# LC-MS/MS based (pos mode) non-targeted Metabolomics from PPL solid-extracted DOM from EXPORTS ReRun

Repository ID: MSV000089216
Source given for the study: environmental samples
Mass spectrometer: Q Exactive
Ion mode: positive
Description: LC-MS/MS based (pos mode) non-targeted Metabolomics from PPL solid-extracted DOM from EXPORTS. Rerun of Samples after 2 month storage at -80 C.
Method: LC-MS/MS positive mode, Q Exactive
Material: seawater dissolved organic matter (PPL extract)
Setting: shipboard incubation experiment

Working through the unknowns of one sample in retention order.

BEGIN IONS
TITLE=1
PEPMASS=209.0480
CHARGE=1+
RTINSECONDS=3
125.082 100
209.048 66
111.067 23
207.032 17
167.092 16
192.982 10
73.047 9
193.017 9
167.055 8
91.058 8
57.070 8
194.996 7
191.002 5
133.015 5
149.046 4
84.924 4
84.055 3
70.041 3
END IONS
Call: Likely siloxane background ion. A better scan would help confirm this. (p = 0.93)

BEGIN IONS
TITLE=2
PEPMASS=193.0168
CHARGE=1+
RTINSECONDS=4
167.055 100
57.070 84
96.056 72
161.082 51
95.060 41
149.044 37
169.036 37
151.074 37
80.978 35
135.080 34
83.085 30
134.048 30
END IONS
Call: Likely magnesium adduct ion: MgC8H9O2S+. A better scan would help confirm this. (p = 0.92)

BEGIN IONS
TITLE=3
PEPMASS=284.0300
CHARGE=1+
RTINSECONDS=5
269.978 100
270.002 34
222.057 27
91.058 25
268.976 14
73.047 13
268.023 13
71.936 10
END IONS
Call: Likely inorganic or metal-containing ion. A better scan would help confirm this. (p = 0.78)

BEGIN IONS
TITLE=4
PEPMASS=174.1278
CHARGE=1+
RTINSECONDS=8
174.128 100 C12H16N+ precursor
88.022 25
132.081 21 C9H10N+ (C3H6 lost)
167.055 10
118.066 9 C8H8N+ (C4H8 lost)
159.104 8 C11H13N+•
158.096 6 C11H12N+ (CH4 lost)
144.081 4 C10H10N+ (C2H6 lost)
END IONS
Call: The ion is C12H16N+. (p = 1.00)

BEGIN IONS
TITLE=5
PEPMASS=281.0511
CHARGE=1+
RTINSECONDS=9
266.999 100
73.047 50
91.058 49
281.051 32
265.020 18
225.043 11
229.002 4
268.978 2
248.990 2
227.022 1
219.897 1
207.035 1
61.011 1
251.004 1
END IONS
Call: Likely siloxane background ion. (p = 0.95)

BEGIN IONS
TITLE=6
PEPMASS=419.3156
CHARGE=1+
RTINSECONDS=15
71.086 100 C5H11+
149.023 79 C8H5O3+
57.071 49 C4H9+
85.102 45 C6H13+
237.289 8
263.809 7
365.106 6
319.370 6
385.672 6
END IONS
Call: Ion C26H43O4+, likely [M+H]+ of C26H42O4; structure open. Likely class: Benzene and substituted derivatives. (p = 0.97).
Ranked candidates for C26H42O4 [M+H]+: Diisononyl phthalate, CC(C)CCCCCCOC(=O)c1ccccc1C(=O)OCCCCCCC(C)C, p=30%; Bis(3,5,5-trimethylhexyl) phthalate, CC(CCOC(=O)c1ccccc1C(=O)OCCC(C)CC(C)(C)C)CC(C)(C)C, p=5%; bis(2,4-dimethylheptyl) benzene-1,2-dicarboxylate, CCCC(C)CC(C)COC(=O)c1ccccc1C(=O)OCC(C)CC(C)CCC, p=3%; none of these, p=62%

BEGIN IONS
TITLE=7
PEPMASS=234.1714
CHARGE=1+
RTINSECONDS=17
161.082 100 C8H9N4+ (C4H11N lost)
137.082 74 C6H9N4+ (C6H11N lost)
57.071 35 C4H9+
227.023 34
178.109 30 C8H12N5+ (C4H8 lost)
234.171 21 C12H20N5+ precursor
211.027 19
95.061 18 C5H7N2+
120.056 10 C6H6N3+
179.093 10
224.771 8
68.050 7 C4H6N+
88.022 7
193.145 6 C10H17N4+ (C2H3N lost)
226.966 5
54.035 5
163.203 5
END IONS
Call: Ion C12H20N5+, likely [M+H]+ of C12H19N5; structure open. (p = 0.75)

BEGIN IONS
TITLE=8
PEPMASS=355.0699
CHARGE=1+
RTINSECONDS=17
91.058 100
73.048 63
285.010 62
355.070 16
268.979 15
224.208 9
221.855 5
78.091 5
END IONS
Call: Likely siloxane background ion. (p = 0.95)

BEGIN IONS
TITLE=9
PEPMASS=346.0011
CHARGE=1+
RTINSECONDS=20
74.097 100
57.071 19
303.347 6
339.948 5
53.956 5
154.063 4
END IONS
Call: Likely inorganic or metal-containing ion. A better scan would help confirm this. (p = 0.78)

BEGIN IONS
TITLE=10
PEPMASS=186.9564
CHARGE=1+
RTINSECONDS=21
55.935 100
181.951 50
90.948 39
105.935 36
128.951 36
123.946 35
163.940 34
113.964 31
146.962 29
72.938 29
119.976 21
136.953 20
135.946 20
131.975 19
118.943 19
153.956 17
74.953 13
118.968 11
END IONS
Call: Likely inorganic or metal-containing ion. (p = 0.80)

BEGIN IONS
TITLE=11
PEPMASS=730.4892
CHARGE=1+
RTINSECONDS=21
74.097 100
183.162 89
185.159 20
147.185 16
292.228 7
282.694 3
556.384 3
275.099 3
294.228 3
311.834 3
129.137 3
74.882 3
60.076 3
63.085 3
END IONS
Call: Candidate ion formulas, none certain: C42H68NO9+ 0.52. Top candidate: [M+H]+ of C42H67NO9. If C42H68NO9+: fragments: 292.228 C18H30NO2+, 74.097 C4H12N+.

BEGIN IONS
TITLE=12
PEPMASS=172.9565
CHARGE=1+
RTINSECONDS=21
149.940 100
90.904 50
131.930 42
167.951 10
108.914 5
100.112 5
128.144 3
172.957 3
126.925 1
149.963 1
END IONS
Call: Likely inorganic or metal-containing ion. (p = 0.80)

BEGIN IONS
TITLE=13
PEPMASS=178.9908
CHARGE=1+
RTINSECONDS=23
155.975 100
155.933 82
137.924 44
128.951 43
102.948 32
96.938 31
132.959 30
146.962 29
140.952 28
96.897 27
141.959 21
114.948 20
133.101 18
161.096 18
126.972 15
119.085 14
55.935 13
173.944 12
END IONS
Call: Likely inorganic or metal-containing ion. (p = 0.80)

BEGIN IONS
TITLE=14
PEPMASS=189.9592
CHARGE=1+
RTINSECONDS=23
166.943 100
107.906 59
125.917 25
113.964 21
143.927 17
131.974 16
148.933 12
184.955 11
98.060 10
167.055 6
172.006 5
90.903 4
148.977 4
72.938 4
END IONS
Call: Likely inorganic or metal-containing ion. (p = 0.80)

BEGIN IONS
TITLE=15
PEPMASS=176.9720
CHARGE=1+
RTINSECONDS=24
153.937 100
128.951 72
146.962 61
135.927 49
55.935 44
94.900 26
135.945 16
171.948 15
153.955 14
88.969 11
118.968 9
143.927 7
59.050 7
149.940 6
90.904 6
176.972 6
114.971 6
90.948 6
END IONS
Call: Likely inorganic or metal-containing ion. (p = 0.80)

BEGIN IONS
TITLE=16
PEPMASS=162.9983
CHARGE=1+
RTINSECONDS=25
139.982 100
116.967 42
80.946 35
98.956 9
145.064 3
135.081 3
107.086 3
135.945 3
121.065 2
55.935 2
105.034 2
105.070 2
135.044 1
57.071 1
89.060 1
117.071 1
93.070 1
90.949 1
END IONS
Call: Likely inorganic or metal-containing ion. (p = 0.80)

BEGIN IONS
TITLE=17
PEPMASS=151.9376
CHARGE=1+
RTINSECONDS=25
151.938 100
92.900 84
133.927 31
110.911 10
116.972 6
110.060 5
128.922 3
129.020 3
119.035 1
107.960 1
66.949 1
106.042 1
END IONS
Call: Likely inorganic or metal-containing ion. (p = 0.80)

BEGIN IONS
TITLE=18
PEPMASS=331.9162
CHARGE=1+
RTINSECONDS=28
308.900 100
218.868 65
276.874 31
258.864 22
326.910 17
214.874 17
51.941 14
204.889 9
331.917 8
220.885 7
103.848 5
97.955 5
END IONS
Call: Likely inorganic or metal-containing ion. (p = 0.80)

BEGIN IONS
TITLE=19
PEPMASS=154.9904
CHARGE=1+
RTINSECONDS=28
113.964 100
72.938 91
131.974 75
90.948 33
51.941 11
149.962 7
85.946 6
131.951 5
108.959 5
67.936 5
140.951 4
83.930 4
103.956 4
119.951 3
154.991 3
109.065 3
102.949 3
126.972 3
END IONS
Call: Likely inorganic or metal-containing ion. (p = 0.80)

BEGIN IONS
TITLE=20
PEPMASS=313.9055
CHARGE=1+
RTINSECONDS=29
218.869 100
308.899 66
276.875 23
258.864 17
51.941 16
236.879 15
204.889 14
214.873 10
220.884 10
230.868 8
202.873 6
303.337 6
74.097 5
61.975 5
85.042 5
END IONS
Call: Likely inorganic or metal-containing ion. (p = 0.80)

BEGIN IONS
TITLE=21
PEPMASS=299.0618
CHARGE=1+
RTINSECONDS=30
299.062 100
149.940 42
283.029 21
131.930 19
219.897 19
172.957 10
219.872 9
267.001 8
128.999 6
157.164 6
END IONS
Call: Likely inorganic or metal-containing ion. (p = 0.80)

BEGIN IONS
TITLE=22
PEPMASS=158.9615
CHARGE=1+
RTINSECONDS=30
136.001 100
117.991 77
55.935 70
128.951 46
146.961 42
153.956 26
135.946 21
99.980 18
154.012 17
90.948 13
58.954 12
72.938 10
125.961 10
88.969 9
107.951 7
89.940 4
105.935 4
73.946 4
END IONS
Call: Likely inorganic or metal-containing ion. (p = 0.80)

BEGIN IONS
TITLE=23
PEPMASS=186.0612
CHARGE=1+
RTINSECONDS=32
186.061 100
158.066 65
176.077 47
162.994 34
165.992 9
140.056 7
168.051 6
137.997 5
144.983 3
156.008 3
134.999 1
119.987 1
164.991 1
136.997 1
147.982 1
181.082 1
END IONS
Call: Precursor loses CO to 158.066, CH2O2 to 140.056.

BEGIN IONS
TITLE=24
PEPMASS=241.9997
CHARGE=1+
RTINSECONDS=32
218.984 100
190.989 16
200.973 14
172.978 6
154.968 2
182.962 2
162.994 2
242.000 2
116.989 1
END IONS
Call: Likely inorganic or metal-containing ion. (p = 0.80)

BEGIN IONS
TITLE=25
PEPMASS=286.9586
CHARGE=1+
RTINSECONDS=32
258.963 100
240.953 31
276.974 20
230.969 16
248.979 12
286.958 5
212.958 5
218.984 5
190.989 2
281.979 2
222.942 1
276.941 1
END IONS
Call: Likely inorganic or metal-containing ion. (p = 0.80)
